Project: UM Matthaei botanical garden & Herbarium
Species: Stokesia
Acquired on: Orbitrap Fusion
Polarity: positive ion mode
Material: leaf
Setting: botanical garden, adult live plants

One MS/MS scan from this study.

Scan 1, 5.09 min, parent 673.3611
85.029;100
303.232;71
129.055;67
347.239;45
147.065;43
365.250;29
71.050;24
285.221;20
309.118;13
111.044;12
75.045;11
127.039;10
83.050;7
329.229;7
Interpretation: Formula candidates: C34H57O11S+, score 0.52; C30H57O16+, score 0.12. The first would be C34H56O11S as [M+H]+. Assuming C34H57O11S+: main product ions: 329.229 C22H33S+, 309.118 C12H21O9+, 303.232 C20H31O2+, 285.221 C20H29O+, 147.065 C6H11O4+, 129.055 C6H9O3+, 127.039 C6H7O3+, 111.044 C6H7O2+, 85.029 C4H5O2+, 83.050 C5H7O+, 75.045 C3H7O2+, 71.050 C4H7O+. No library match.
